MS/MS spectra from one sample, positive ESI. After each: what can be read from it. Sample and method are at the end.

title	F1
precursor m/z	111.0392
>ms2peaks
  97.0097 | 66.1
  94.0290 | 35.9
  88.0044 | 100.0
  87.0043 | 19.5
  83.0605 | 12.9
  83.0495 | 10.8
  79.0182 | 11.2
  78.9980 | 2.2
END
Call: No formula scored well. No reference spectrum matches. Retention time: 270 s.

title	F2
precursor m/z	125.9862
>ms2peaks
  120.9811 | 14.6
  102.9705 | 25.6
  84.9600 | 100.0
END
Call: Likely calcium adduct ion: CaC3H4NO2+. Confidence 0.65. Retention time: 271 s.

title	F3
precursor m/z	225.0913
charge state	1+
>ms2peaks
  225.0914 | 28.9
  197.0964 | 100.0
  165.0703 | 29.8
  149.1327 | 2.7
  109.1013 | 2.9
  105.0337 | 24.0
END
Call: [M+H-H2O]+ of C15H14O3; best candidate, uncertain: methyl 2-hydroxy-2,2-diphenylacetate, COC(=O)C(O)(c1ccccc1)c1ccccc1. Confidence 0.69. Retention time: 274 s.
Annotated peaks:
- 105.0337 C7H5O+
- 165.0703 C13H9+ (C2H4O2 lost)
- 197.0964 C14H13O+ (CO lost)
- 225.0914 C15H13O2+ precursor
Possible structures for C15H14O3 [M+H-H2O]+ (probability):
- methyl 2-hydroxy-2,2-diphenylacetate, COC(=O)C(O)(c1ccccc1)c1ccccc1: 69%
- other: 31%

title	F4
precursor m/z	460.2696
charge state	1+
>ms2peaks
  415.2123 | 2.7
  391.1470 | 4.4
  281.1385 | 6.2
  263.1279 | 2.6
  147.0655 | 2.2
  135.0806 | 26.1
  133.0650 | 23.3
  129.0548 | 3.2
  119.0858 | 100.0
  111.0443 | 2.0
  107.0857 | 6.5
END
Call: [M+Na]+ of C25H35N5O2; best candidate, uncertain: N=C(N)c1ccc(OCCCC2CCN(CCCOc3ccc(C(=N)N)cc3)CC2)cc1. This scan alone may not settle the call. Confidence 0.59. Retention time: 276 s.
Annotated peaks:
- 107.0857 C8H11+
- 119.0858 C9H11+
- 133.0650 C9H9O+
- 135.0806 C9H11O+
- 281.1385 C14H18N4NaO+
Possible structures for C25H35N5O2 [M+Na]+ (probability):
- N=C(N)c1ccc(OCCCC2CCN(CCCOc3ccc(C(=N)N)cc3)CC2)cc1: 59%
- other: 41%

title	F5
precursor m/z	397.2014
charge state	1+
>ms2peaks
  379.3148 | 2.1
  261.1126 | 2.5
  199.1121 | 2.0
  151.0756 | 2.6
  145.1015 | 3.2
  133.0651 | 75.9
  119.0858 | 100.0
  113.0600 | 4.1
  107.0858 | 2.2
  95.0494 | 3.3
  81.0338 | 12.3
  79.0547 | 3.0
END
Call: The ion is C24H29O5+. This scan alone may not settle the call. Confidence 0.92. Retention time: 286 s.
Annotated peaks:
- 81.0338 C5H5O+
- 113.0600 C6H9O2+
- 119.0858 C9H11+
- 133.0651 C9H9O+
Possible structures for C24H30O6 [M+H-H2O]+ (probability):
- Dimethyldibenzylidene sorbitol, Cc1ccc(C2OC3COC(c4ccc(C)c(C)c4)OC3C(C(O)CO)O2)cc1C: 17%
- Cc1ccc(C)c(C2OC3COC(c4cc(C)ccc4C)OC3C(C(O)CO)O2)c1: 6%
- other: 77%

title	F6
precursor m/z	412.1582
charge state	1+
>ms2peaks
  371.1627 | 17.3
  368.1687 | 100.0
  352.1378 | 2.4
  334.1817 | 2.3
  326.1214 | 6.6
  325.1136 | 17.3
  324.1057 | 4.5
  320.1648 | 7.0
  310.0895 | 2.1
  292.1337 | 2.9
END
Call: Likely iron adduct ion: FeC16H36O6S+. Confidence 0.70. Retention time: 289 s.

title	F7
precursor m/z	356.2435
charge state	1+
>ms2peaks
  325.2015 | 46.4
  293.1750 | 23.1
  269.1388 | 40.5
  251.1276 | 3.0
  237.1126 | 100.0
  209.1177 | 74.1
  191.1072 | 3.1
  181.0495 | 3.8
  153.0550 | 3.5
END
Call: Ion C19H34NO5+, likely [M+NH4]+ of C19H30O5; structure open. This scan alone may not settle the call. Confidence 0.71. Retention time: 293 s.
Annotated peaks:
- 209.1177 C12H17O3+
- 269.1388 C14H21O5+ (C5H13N lost)
- 293.1750 C17H25O4+ (C2H9NO lost)
- 325.2015 C18H29O5+ (CH5N lost)

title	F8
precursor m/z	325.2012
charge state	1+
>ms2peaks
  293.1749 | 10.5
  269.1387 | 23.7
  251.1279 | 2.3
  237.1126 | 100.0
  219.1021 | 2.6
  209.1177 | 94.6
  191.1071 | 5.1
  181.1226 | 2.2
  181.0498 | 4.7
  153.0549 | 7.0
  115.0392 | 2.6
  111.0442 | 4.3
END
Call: Ion C18H29O5+, likely [M+H]+ of C18H28O5; structure open. Confidence 0.84. Retention time: 294 s.
Annotated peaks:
- 111.0442 C6H7O2+
- 153.0549 C8H9O3+
- 181.0498 C9H9O4+
- 191.1071 C12H15O2+
- 209.1177 C12H17O3+
- 237.1126 C13H17O4+ (C5H12O lost)
- 269.1387 C14H21O5+ (C4H8 lost)
- 293.1749 C17H25O4+ (CH4O lost)

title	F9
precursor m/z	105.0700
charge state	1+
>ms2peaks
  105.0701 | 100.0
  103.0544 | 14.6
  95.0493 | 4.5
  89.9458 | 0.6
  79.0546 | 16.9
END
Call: The ion is C8H9+. Retention time: 297 s.

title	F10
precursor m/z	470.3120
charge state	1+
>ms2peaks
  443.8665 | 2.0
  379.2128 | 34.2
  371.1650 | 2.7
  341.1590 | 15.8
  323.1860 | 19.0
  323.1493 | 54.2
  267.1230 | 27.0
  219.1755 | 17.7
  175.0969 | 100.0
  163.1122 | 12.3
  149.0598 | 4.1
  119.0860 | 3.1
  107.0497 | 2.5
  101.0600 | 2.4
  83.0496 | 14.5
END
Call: Ion C25H44NO7+, likely [M+NH4]+ of C25H40O7; structure open. Confidence 0.84. Retention time: 299 s.
Annotated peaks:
- 83.0496 C5H7O+
- 149.0598 C9H9O2+
- 163.1122 C11H15O+
- 175.0969 C8H15O4+
- 219.1755 C15H23O+
- 267.1230 C14H19O5+
- 323.1860 C18H27O5+
- 341.1590 C17H25O7+
Possible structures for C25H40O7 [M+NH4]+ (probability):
- CCC(=O)OCC(CO)(CO)COC(=O)CCc1cc(C(C)(C)C)c(O)c(C(C)(C)C)c1 (in silico): 20%
- other: 80%

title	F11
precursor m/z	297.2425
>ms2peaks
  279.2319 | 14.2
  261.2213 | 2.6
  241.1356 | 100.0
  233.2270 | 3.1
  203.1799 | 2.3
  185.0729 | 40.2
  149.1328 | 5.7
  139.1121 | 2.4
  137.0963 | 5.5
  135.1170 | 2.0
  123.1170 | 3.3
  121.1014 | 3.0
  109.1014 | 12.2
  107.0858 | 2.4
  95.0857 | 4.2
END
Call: Ion C18H33O3+, likely [M+H]+ of C18H32O3; structure open. Much of the strong signal is not assigned to this ion. Retention time: 303 s.

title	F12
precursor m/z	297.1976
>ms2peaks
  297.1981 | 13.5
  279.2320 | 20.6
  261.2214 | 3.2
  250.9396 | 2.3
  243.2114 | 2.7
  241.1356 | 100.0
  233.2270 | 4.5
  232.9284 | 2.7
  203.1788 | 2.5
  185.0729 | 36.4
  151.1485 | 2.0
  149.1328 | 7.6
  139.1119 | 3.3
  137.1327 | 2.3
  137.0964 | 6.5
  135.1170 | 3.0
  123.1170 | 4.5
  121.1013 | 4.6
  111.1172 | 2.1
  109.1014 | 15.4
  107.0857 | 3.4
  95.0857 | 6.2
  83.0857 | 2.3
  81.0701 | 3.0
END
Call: Ion formula probably C19H25N2O+. Possibly formed in the source. Retention time: 304 s.

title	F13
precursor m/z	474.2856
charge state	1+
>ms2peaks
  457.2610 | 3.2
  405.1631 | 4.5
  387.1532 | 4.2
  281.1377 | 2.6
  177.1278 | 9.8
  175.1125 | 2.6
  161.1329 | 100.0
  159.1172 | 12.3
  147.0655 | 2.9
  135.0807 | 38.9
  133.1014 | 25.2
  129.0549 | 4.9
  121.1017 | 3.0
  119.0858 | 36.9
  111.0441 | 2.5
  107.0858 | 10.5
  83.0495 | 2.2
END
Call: Ion C27H40NO6+, likely [M+NH4]+ of C27H36O6; structure open. Confidence 0.82. Retention time: 305 s.
Annotated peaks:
- 107.0858 C8H11+
- 119.0858 C9H11+
- 129.0549 C6H9O3+
- 133.1014 C10H13+
- 135.0807 C9H11O+
- 159.1172 C12H15+
- 161.1329 C12H17+
- 177.1278 C12H17O+

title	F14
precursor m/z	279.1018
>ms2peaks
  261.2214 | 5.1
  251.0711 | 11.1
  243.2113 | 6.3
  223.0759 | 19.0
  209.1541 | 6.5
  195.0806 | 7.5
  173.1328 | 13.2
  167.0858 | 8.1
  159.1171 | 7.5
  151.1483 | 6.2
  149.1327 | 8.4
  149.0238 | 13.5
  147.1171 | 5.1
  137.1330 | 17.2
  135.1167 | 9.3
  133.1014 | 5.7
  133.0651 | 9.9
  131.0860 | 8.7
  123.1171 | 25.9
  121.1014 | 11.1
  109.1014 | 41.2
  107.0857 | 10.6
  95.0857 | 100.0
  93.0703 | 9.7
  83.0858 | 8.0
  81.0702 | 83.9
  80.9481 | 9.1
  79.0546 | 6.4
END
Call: Ion formula probably C18H15O3+. Retention time: 307 s.

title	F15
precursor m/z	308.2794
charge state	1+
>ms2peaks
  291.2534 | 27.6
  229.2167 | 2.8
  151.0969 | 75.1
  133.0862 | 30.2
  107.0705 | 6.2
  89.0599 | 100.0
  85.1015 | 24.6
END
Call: Tentatively 2-[2-(2-decoxyethoxy)ethoxy]ethanol, CCCCCCCCCCOCCOCCOCCO or a related isomer (C16H34O4, [M+NH4]+). Likely class: Organooxygen compounds. Confidence 0.56. Retention time: 307 s.
Annotated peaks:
- 85.1015 C6H13+
- 107.0705 C4H11O3+
- 151.0969 C6H15O4+
- 291.2534 C16H35O4+ (NH3 lost)
Possible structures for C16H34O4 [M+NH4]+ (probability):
- 2-[2-(2-decoxyethoxy)ethoxy]ethanol, CCCCCCCCCCOCCOCCOCCO: 56%
- 2-[2-[2-(8-methylnonoxy)ethoxy]ethoxy]ethanol, CC(C)CCCCCCCOCCOCCOCCO: 11%
- other: 33%

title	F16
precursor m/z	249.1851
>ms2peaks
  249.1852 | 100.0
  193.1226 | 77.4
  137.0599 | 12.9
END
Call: Likely 3',5'-Bis(tert-butyl)-4'-hydroxyacetophenone, CC(=O)c1cc(C(C)(C)C)c(O)c(C(C)(C)C)c1 (C16H24O2, [M+H]+). Confidence 0.86. Retention time: 307 s.
Annotated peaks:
- 137.0599 C8H9O2+
- 193.1226 C12H17O2+ (C4H8 lost)
- 249.1852 C16H25O2+ precursor
Possible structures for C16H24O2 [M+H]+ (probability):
- 3',5'-Bis(tert-butyl)-4'-hydroxyacetophenone, CC(=O)c1cc(C(C)(C)C)c(O)c(C(C)(C)C)c1: 86%
- 1-(3,5-dibutyl-4-hydroxyphenyl)ethanone, CCCCc1cc(C(C)=O)cc(CCCC)c1O: 4%
- other: 10%

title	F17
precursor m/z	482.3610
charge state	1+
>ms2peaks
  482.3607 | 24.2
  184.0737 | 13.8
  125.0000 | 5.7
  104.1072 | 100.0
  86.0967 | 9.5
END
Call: Probably LPC O-16:0, C24H52NO6P, as [M+H]+. Confidence 0.84. Retention time: 309 s.
Annotated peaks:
- 86.0967 C5H12N+
- 104.1072 C5H14NO+
- 125.0000 C2H6O4P+
- 184.0737 C5H15NO4P+
- 482.3607 C24H53NO6P+ precursor

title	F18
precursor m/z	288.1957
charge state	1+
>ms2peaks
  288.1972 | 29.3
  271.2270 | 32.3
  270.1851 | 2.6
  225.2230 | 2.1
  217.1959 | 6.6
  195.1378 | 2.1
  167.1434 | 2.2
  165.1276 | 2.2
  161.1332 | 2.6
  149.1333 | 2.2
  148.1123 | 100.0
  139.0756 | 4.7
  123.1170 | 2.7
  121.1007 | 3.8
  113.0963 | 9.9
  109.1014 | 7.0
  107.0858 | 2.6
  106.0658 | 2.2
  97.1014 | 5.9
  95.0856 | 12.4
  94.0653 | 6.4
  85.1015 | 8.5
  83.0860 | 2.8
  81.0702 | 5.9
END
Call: Ion formula probably C18H26NO2+. This scan alone may not settle the call. Confidence 0.87. Retention time: 312 s.
Annotated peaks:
- 81.0702 C6H9+
- 85.1015 C6H13+
- 94.0653 C6H8N+
- 95.0856 C7H11+
- 97.1014 C7H13+
- 109.1014 C8H13+
- 113.0963 C7H13O+
- 139.0756 C8H11O2+
- 148.1123 C10H14N+
- 217.1959 C16H25+ (C2HNO2 lost)
- 288.1972 C18H26NO2+ precursor

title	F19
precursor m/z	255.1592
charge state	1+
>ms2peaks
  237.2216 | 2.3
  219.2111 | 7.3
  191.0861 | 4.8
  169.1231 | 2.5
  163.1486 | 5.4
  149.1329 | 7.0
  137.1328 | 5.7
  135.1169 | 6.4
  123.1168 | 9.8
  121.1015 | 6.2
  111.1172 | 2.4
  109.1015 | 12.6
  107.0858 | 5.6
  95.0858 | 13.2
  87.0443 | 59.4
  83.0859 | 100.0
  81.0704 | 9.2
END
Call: Ion C14H23O4+, likely [M+H]+ of C14H22O4; structure open. Confidence 0.86. Retention time: 314 s.
Annotated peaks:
- 81.0704 C6H9+
- 83.0859 C6H11+
- 87.0443 C4H7O2+
- 95.0858 C7H11+
- 107.0858 C8H11+
- 109.1015 C8H13+
- 121.1015 C9H13+
- 123.1168 C9H15+
- 135.1169 C10H15+
- 137.1328 C10H17+
- 149.1329 C11H17+
- 163.1486 C12H19+ (C2H4O4 lost)
Possible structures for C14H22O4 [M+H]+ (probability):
- 6-(2-methylprop-2-enoyloxy)hexyl 2-methylprop-2-enoate, C=C(C)C(=O)OCCCCCCOC(=O)C(=C)C: 47%
- 6-but-2-enoyloxyhexyl but-2-enoate, CC=CC(=O)OCCCCCCOC(=O)C=CC: 13%
- C=C(C)C(=O)OCCC(C)CCOC(=O)C(=C)C: 4%
- other: 36%

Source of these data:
Organism: Homo sapiens
MS platform: Q Exactive
This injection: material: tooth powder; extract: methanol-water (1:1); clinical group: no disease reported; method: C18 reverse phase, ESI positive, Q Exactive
Project: phase2 1000 teeth
Tags: Teeth, Stains
